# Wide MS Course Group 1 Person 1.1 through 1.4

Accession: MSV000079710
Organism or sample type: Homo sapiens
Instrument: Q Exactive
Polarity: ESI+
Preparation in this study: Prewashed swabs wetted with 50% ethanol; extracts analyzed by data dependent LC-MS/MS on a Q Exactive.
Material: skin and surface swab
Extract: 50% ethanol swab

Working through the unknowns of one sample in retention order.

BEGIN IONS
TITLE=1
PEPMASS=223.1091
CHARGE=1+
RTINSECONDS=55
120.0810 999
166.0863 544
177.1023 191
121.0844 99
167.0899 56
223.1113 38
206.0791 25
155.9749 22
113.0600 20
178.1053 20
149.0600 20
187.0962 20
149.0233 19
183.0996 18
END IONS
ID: Tentatively Glycyl-phenylalanine, NCC(=O)NC(Cc1ccccc1)C(=O)O or a related isomer (C11H14N2O3, [M+H]+). (p = 0.52).
Candidates for C11H14N2O3 [M+H]+, with the chance of each: Glycyl-phenylalanine, NCC(=O)NC(Cc1ccccc1)C(=O)O, p=11% | something else, p=89%
Fragment ions: 120.0810 C8H10N+ loss of C3H5NO3 | 166.0863 C9H12NO2+ loss of C2H3NO | 177.1023 C10H13N2O+ loss of CH2O2

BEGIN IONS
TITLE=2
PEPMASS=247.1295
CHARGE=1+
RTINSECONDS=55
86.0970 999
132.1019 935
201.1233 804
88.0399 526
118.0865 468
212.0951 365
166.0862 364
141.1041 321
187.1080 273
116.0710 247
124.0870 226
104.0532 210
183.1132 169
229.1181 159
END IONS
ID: Likely formula C10H18N2O5 ([M+H]+, ion C10H19N2O5+). Likely class: Carboxylic acids and derivatives. (p = 0.98).
Candidates for C10H18N2O5 [M+H]+, with the chance of each: aspartylleucine, CC(C)CC(NC(=O)C(N)CC(=O)O)C(=O)O, p=30% | Asp-Ile, CCC(C)C(NC(=O)C(N)CC(=O)O)C(=O)O, p=23% | something else, p=47%
Fragment ions: 86.0970 C5H12N+ loss of C5H7NO5 | 88.0399 C3H6NO2+ loss of C7H13NO3 | 116.0710 C5H10NO2+ loss of C5H9NO3 | 118.0865 C5H12NO2+ loss of C5H7NO3 | 132.1019 C6H14NO2+ loss of C4H5NO3 | 166.0862 C9H12NO2+ loss of CH7NO3 | 183.1132 C9H15N2O2+ loss of CH2O2 + H2O | 187.1080 C8H15N2O3+ loss of C2H4O2 | 201.1233 C9H17N2O3+ loss of CH2O2 | 229.1181 C10H17N2O4+ loss of H2O

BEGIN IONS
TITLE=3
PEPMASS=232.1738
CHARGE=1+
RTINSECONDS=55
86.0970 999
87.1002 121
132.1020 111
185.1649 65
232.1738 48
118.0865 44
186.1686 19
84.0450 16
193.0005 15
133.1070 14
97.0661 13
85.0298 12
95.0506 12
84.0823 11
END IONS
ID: Likely formula C11H22N2O3 ([M+H]+, ion C11H23N2O3+). Likely class: Carboxylic acids and derivatives. The selected precursor is its M+1 isotope peak. (p = 0.93)

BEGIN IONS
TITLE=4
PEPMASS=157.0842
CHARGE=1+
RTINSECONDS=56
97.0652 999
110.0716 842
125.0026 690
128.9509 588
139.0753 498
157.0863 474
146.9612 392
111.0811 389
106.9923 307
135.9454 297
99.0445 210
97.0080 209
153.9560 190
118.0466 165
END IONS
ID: Tentative composition C6H14NaO3+. This spectrum alone may not be enough to confirm it.

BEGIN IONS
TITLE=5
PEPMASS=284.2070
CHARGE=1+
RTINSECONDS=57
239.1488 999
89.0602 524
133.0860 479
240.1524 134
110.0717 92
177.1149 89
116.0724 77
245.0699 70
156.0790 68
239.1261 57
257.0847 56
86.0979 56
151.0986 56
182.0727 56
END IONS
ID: [M+NH4]+ of C12H26O6; best candidate, uncertain: 3,6,9,12,15-Pentaoxaheptadecan-1-ol, CCOCCOCCOCCOCCOCCO. Likely class: Organooxygen compounds. A better scan would help confirm this. (p = 0.50).
Candidates for C12H26O6 [M+NH4]+, with the chance of each: 3,6,9,12,15-Pentaoxaheptadecan-1-ol, CCOCCOCCOCCOCCOCCO, p=50% | something else, p=50%
Fragment ions: 89.0602 C4H9O2+ loss of C8H21NO4 | 133.0860 C6H13O3+ loss of C6H17NO3 | 239.1488 C10H23O6+ loss of C2H7N

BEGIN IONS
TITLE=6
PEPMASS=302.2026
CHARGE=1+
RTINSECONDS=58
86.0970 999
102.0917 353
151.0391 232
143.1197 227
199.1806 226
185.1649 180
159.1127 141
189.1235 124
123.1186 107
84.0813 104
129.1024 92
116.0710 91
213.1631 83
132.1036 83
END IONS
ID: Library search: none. Formula: undetermined. Low-mass fragments fit 129.1024 C6H13N2O+, 102.0917 C5H12NO+, 86.0970 C5H12N+, 84.0813 C5H10N+.

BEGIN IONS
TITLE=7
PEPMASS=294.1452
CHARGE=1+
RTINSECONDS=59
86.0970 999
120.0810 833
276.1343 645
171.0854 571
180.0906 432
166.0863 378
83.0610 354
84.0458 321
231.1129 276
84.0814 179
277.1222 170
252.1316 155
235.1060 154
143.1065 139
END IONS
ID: Tentatively Gln-Phe, NC(=O)CCC(N)C(=O)NC(Cc1ccccc1)C(=O)O or a related isomer (C14H19N3O4, [M+H]+). (p = 0.50).
Candidates for C14H19N3O4 [M+H]+, with the chance of each: Gln-Phe, NC(=O)CCC(N)C(=O)NC(Cc1ccccc1)C(=O)O, p=38% | something else, p=62%
Fragment ions: 83.0610 C4H7N2+ | 84.0814 C5H10N+ | 86.0970 C5H12N+ | 120.0810 C8H10N+ loss of C6H10N2O4 | 143.1065 C8H15O2+ loss of C6H5N3O2 | 166.0863 C9H12NO2+ loss of C5H8N2O2 | 231.1129 C13H15N2O2+ loss of CH5NO2 | 276.1343 C14H18N3O3+ loss of H2O

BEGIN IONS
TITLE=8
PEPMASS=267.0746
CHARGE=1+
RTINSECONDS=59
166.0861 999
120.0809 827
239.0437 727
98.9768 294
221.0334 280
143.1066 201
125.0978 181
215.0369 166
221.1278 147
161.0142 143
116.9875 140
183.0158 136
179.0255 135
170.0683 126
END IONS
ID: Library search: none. Tentative formulas, best first: C8H16N2O6P+ (51% of fragment height). Neutral losses: C2H4 to 239.0437, C2H6O to 221.0334. Low-mass fragments fit 120.0809 C8H10N+.

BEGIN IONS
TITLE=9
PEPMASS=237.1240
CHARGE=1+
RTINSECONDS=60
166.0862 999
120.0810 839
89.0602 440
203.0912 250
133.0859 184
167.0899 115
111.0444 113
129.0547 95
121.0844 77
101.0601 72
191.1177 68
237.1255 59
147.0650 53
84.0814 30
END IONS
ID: Likely formula C12H16N2O3 ([M+H]+, ion C12H17N2O3+). A better scan would help confirm this. (p = 0.85).
Candidates for C12H16N2O3 [M+H]+, with the chance of each: 2-[[2-(methylamino)acetyl]amino]-3-phenylpropanoic acid, CNCC(=O)NC(Cc1ccccc1)C(=O)O (in silico), p=16% | beta-Ala-Phe, NCCC(=O)NC(Cc1ccccc1)C(=O)O, p=3% | something else, p=81%
Fragment ions: 101.0601 C5H9O2+ loss of C7H8N2O | 111.0444 C6H7O2+ loss of C6H10N2O | 120.0810 C8H10N+ loss of C4H7NO3 | 129.0547 C6H9O3+ loss of C6H8N2 | 166.0862 C9H12NO2+ loss of C3H5NO | 191.1177 C11H15N2O+ loss of CH2O2 | 237.1255 C12H17N2O3+ precursor

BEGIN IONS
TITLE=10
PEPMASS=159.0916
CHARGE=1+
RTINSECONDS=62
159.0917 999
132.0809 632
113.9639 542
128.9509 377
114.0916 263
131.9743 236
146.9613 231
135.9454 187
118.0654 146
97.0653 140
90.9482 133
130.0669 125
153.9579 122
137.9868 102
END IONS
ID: Likely formula C10H10N2 ([M+H]+, ion C10H11N2+). Some main peaks are unassigned, so the spectrum may be mixed.

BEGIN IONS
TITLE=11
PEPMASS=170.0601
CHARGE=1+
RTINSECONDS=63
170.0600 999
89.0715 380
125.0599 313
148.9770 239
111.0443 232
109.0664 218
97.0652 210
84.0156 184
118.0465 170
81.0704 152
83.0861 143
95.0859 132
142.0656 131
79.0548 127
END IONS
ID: Composition C11H8NO+; not identified further. This ion alone may not settle the call. Some main peaks are unassigned, so the spectrum may be mixed.

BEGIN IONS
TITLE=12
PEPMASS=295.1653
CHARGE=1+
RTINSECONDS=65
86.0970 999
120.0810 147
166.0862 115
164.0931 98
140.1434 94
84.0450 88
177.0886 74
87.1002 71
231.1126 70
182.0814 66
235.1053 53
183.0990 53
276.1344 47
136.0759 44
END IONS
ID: Tentatively H-Leu-Tyr-OH, CC(C)CC(N)C(=O)NC(Cc1ccc(O)cc1)C(=O)O or a related isomer (C15H22N2O4, [M+H]+). Likely class: Carboxylic acids and derivatives. (p = 0.54).
Candidates for C15H22N2O4 [M+H]+, with the chance of each: H-Leu-Tyr-OH, CC(C)CC(N)C(=O)NC(Cc1ccc(O)cc1)C(=O)O, p=54% | Ile-Tyr, CCC(C)C(N)C(=O)NC(Cc1ccc(O)cc1)C(=O)O, p=11% | something else, p=35%
Fragment ions: 84.0450 C4H6NO+ | 86.0970 C5H12N+ | 120.0810 C8H10N+ loss of C7H13NO4 | 136.0759 C8H10NO+ loss of C7H13NO3 | 140.1434 C9H18N+ loss of C6H5NO4 | 166.0862 C9H12NO2+ loss of C6H11NO2 | 182.0814 C9H12NO3+ loss of C6H11NO | 231.1126 C13H15N2O2+ loss of C2H8O2

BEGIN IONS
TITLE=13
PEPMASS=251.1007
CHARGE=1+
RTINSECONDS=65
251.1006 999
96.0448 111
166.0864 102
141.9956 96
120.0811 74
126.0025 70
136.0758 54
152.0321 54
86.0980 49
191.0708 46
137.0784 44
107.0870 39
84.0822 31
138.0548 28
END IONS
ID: Composition C10H16N2NaO4+; not identified further. This ion alone may not settle the call.

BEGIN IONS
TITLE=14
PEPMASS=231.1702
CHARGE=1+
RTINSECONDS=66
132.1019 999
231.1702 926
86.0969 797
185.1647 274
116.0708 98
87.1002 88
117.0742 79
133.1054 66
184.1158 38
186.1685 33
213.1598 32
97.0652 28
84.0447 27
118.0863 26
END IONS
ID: Tentatively ValylIsoleucine, CCC(C)C(NC(=O)C(N)C(C)C)C(=O)O or a related isomer (C11H22N2O3, [M+H]+). (p = 0.50).
Candidates for C11H22N2O3 [M+H]+, with the chance of each: Valylleucine, CC(C)CC(NC(=O)C(N)C(C)C)C(=O)O, p=7% | ValylIsoleucine, CCC(C)C(NC(=O)C(N)C(C)C)C(=O)O, p=7% | Leucylvaline, CC(C)CC(N)C(=O)NC(C(=O)O)C(C)C, p=5% | CCCCNCC(=O)NC(C(=O)O)C(C)C, p=3% | 2-(5-aminopentanoylamino)-4-methylpentanoic acid, CC(C)CC(NC(=O)CCCCN)C(=O)O, p=3% | something else, p=75%
Fragment ions: 86.0969 C5H12N+ loss of C6H11NO3 | 116.0708 C5H10NO2+ loss of C6H13NO | 132.1019 C6H14NO2+ loss of C5H9NO | 185.1647 C10H21N2O+ loss of CH2O2 | 231.1702 C11H23N2O3+ precursor

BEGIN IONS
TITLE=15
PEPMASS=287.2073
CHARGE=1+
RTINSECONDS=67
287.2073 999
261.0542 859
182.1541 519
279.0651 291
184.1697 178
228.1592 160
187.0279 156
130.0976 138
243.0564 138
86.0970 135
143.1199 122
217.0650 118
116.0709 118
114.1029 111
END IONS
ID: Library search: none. Formula: undetermined. Low-mass fragments fit 130.0976 C5H12N3O+, 116.0709 C5H10NO2+, 86.0970 C5H12N+.

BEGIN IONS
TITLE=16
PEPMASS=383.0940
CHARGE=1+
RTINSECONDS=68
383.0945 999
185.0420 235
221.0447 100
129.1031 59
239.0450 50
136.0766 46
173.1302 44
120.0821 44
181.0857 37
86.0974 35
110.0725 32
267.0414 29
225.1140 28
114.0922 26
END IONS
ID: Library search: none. Formula: undetermined. Low-mass fragments fit 129.1031 C6H13N2O+, 114.0922 C6H12NO+.

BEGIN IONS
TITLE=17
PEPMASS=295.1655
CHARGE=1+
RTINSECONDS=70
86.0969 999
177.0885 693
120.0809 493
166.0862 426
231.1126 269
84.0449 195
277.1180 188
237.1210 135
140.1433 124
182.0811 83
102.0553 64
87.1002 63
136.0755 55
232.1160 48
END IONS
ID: Tentatively H-Leu-Tyr-OH, CC(C)CC(N)C(=O)NC(Cc1ccc(O)cc1)C(=O)O or a related isomer (C15H22N2O4, [M+H]+). Likely class: Carboxylic acids and derivatives. (p = 0.53).
Candidates for C15H22N2O4 [M+H]+, with the chance of each: H-Leu-Tyr-OH, CC(C)CC(N)C(=O)NC(Cc1ccc(O)cc1)C(=O)O, p=53% | Ile-Tyr, CCC(C)C(N)C(=O)NC(Cc1ccc(O)cc1)C(=O)O, p=11% | something else, p=36%
Fragment ions: 84.0449 C4H6NO+ | 86.0969 C5H12N+ | 102.0553 C4H8NO2+ loss of C11H15NO2 | 120.0809 C8H10N+ loss of C7H13NO4 | 136.0755 C8H10NO+ loss of C7H13NO3 | 140.1433 C9H18N+ loss of C6H5NO4 | 166.0862 C9H12NO2+ loss of C6H11NO2 | 182.0811 C9H12NO3+ loss of C6H11NO | 231.1126 C13H15N2O2+ loss of C2H8O2

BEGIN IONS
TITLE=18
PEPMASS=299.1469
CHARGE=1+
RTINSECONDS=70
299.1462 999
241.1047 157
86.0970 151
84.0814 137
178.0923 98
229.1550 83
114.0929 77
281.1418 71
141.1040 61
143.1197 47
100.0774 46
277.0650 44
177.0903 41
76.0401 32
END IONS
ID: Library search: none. Formula: undetermined. Low-mass fragments fit 86.0970 C5H12N+, 84.0814 C5H10N+, 76.0401 C2H6NO2+.

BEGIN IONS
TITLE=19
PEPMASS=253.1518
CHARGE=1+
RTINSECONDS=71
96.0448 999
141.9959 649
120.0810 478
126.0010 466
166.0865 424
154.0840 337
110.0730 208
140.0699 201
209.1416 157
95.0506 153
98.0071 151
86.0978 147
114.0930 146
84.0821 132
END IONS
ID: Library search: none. Formula: undetermined.

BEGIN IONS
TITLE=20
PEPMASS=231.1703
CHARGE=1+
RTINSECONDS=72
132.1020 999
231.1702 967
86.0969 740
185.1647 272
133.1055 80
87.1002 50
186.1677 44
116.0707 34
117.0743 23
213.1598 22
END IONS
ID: Likely formula C11H22N2O3 ([M+H]+, ion C11H23N2O3+). (p = 0.98).
Candidates for C11H22N2O3 [M+H]+, with the chance of each: Valylleucine, CC(C)CC(NC(=O)C(N)C(C)C)C(=O)O, p=25% | ValylIsoleucine, CCC(C)C(NC(=O)C(N)C(C)C)C(=O)O, p=11% | Leucylvaline, CC(C)CC(N)C(=O)NC(C(=O)O)C(C)C, p=4% | something else, p=60%
Fragment ions: 86.0969 C5H12N+ loss of C6H11NO3 | 132.1020 C6H14NO2+ loss of C5H9NO | 185.1647 C10H21N2O+ loss of CH2O2 | 231.1702 C11H23N2O3+ precursor

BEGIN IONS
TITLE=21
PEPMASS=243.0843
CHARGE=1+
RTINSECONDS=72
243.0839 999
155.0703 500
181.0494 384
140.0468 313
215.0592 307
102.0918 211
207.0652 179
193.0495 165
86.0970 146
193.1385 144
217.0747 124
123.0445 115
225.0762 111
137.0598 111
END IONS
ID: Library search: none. Formula: undetermined.

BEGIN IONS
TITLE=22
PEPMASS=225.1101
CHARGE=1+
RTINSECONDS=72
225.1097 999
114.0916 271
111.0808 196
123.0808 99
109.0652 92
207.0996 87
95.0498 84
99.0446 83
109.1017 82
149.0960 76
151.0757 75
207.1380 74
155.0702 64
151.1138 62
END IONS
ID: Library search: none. Formula: undetermined. Neutral losses: H2O to 207.0996. Low-mass fragments fit 114.0916 C6H12NO+, 111.0808 C7H11O+, 109.1017 C8H13+, 99.0446 C5H7O2+.

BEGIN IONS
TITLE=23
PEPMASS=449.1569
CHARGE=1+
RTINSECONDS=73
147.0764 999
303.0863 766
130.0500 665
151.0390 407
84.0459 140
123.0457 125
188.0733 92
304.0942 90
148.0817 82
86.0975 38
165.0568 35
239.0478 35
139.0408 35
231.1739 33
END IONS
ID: Likely formula C21H24N2O9 ([M+H]+, ion C21H25N2O9+). (p = 0.88).
Candidates for C21H24N2O9 [M+H]+, with the chance of each: NC(=O)CCC(NCc1c(O)cc(O)c2c1OC(c1ccc(O)c(O)c1)C(O)C2)C(=O)O (in silico), p=15% | something else, p=85%
Fragment ions: 130.0500 C5H8NO3+ | 147.0764 C5H11N2O3+ | 151.0390 C8H7O3+ | 303.0863 C16H15O6+ loss of C5H10N2O3

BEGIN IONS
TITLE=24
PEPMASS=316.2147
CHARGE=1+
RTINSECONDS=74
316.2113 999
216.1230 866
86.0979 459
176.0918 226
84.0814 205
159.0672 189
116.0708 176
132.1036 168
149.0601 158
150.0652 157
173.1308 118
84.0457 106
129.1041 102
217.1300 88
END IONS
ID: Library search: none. Formula: undetermined. Low-mass fragments fit 116.0708 C5H10NO2+, 84.0814 C5H10N+.

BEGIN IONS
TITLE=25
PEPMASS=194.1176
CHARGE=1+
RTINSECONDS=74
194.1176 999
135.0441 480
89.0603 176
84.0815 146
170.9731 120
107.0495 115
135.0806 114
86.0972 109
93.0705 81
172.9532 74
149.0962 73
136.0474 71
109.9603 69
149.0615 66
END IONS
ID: Likely formula C11H15NO2 ([M+H]+, ion C11H16NO2+). (p = 0.81).
Fragment ions: 84.0815 C5H10N+ loss of C6H6O2 | 86.0972 C5H12N+ loss of C6H4O2 | 93.0705 C7H9+ loss of C4H7NO2 | 107.0495 C7H7O+ loss of C4H9NO | 135.0441 C8H7O2+ loss of C3H9N | 135.0806 C9H11O+ loss of C2H5NO | 149.0962 C10H13O+ loss of CH3NO | 194.1176 C11H16NO2+ precursor

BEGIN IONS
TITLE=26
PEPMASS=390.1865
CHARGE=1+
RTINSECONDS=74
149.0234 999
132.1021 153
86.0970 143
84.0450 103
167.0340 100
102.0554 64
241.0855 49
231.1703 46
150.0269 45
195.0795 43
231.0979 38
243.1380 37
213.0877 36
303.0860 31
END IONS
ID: Tentatively Glu-Glu-Ile, CCC(C)C(NC(=O)C(CCC(=O)O)NC(=O)C(N)CCC(=O)O)C(=O)O or a related isomer (C16H27N3O8, [M+H]+). Likely class: Polypeptides. (p = 0.51).
Candidates for C16H27N3O8 [M+H]+, with the chance of each: Glu-Glu-Leu, CC(C)CC(NC(=O)C(CCC(=O)O)NC(=O)C(N)CCC(=O)O)C(=O)O, p=30% | Glu-Glu-Ile, CCC(C)C(NC(=O)C(CCC(=O)O)NC(=O)C(N)CCC(=O)O)C(=O)O, p=13% | something else, p=57%
Fragment ions: 84.0450 C4H6NO+ | 86.0970 C5H12N+ | 102.0554 C4H8NO2+ | 132.1021 C6H14NO2+ | 149.0234 C8H5O3+ | 167.0340 C8H7O4+ | 231.1703 C11H23N2O3+ loss of C5H5NO5 | 241.0855 C15H13O3+ loss of CH15N3O5

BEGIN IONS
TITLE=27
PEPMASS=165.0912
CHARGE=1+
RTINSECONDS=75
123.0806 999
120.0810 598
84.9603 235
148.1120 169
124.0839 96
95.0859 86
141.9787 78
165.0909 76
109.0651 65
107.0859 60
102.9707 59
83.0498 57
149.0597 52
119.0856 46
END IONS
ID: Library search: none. Formula: undetermined. Neutral losses: C2H2O to 123.0806. Low-mass fragments fit 123.0806 C8H11O+, 120.0810 C8H10N+, 109.0651 C7H9O+, 107.0859 C8H11+, 95.0859 C7H11+, 83.0498 C5H7O+.

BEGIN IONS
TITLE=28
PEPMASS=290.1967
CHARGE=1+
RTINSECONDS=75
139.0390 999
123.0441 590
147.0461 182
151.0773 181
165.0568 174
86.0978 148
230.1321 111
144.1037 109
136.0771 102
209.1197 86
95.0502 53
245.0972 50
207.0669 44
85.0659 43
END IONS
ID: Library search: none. Formula: undetermined.

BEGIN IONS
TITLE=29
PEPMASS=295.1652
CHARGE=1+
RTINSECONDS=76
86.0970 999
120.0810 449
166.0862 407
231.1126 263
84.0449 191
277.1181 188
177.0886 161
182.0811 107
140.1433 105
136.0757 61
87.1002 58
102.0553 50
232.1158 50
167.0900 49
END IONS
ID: Tentatively H-Leu-Tyr-OH, CC(C)CC(N)C(=O)NC(Cc1ccc(O)cc1)C(=O)O or a related isomer (C15H22N2O4, [M+H]+). Likely class: Carboxylic acids and derivatives. (p = 0.54).
Candidates for C15H22N2O4 [M+H]+, with the chance of each: H-Leu-Tyr-OH, CC(C)CC(N)C(=O)NC(Cc1ccc(O)cc1)C(=O)O, p=54% | Ile-Tyr, CCC(C)C(N)C(=O)NC(Cc1ccc(O)cc1)C(=O)O, p=11% | something else, p=35%
Fragment ions: 84.0449 C4H6NO+ | 86.0970 C5H12N+ | 102.0553 C4H8NO2+ loss of C11H15NO2 | 120.0810 C8H10N+ loss of C7H13NO4 | 136.0757 C8H10NO+ loss of C7H13NO3 | 140.1433 C9H18N+ loss of C6H5NO4 | 166.0862 C9H12NO2+ loss of C6H11NO2 | 182.0811 C9H12NO3+ loss of C6H11NO | 231.1126 C13H15N2O2+ loss of C2H8O2
